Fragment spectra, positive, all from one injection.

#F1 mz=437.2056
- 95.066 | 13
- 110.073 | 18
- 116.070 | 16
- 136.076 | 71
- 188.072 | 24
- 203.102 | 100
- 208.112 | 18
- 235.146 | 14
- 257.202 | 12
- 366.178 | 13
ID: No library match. No formula scored well. Fragments with one fitting formula: 116.070 C5H10NO2+. tR 2.6 min.

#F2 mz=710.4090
- 215.139 | 100 "C10H19N2O3+"
- 272.163 | 86
- 280.165 | 62 "C14H22N3O3+"
- 308.162 | 41
- 326.172 | 43
- 393.248 | 48
- 439.258 | 69
- 478.267 | 42
- 496.274 | 46
- 710.409 | 88 "precursor"
ID: [M+H]+ of C33H55N7O10; a weak lead is CC(C)CC(NC(=O)C(NC(=O)C1CCCN1C(=O)C(N)CCC(=O)O)C(C)C)C(=O)NCC(=O)N1CCCC1C(=O)NC(C(=O)O)C(C)C or something close to it. tR 3.7 min.
Structure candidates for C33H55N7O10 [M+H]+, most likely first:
  CC(C)CC(NC(=O)C(NC(=O)C1CCCN1C(=O)C(N)CCC(=O)O)C(C)C)C(=O)NCC(=O)N1CCCC1C(=O)NC(C(=O)O)C(C)C, p=0.61
  other, p=0.39

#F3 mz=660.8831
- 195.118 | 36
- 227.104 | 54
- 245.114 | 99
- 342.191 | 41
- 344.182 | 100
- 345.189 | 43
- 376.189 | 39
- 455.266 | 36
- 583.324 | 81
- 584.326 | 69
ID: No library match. No formula scored well. tR 4.6 min.

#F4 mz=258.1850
- 125.166 | 11
- 130.067 | 22
- 131.002 | 16
- 149.010 | 12
- 156.088 | 9
- 157.884 | 9
- 159.069 | 100
- 172.076 | 70 "C11H10NO+ (C6H14 lost)"
- 175.064 | 10
- 258.185 | 50 "precursor"
ID: Likely formula C17H23NO ([M+H]+, ion C17H24NO+). tR 5.9 min.
Structure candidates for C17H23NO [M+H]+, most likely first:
  2-n-octyl-4-hydroxyquinoline, CCCCCCCCc1cc(=O)c2ccccc2[nH]1, p=0.21
  2-(5-methylheptyl)-1H-quinolin-4-one, CCC(C)CCCCc1cc(=O)c2ccccc2[nH]1, p=0.08
  2-(6-methylheptyl)-1H-quinolin-4-one, CC(C)CCCCCc1cc(=O)c2ccccc2[nH]1, p=0.03
  other, p=0.68

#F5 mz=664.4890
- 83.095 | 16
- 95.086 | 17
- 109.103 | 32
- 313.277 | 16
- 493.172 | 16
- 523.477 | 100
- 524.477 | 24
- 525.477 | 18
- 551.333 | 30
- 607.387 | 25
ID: Tentative composition C35H71NO8P+. Some main peaks are unassigned, so the spectrum may be mixed. tR 8.2 min.

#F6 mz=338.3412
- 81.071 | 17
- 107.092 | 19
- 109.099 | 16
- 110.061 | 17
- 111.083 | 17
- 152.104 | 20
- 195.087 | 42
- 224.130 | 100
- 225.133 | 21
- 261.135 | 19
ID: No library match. No formula scored well. Fragments with one fitting formula: 110.061 C6H8NO+, 81.071 C6H9+. tR 8.4 min.

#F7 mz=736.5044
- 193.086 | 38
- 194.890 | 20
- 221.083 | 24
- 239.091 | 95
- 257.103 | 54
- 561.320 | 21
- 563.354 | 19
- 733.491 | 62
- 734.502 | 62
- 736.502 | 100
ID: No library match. No formula scored well. tR 11.0 min.

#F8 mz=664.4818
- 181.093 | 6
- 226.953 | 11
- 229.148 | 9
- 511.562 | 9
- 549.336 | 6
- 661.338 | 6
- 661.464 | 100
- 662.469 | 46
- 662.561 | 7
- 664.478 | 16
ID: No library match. No formula scored well. tR 11.4 min.

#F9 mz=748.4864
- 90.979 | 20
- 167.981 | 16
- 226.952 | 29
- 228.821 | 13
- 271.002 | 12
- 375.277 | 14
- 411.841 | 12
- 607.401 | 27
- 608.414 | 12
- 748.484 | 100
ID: Tentative composition C40H72NNaO8P+. The call may need more than this one scan. tR 13.2 min.

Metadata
Sample origin: Pseudomonas aeruginosa
Instrument: maXis
Preparation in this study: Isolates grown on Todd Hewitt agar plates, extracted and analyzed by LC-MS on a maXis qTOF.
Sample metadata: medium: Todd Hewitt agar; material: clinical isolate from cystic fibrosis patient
Project: CF Strains Todd Hewitt Agar
Repository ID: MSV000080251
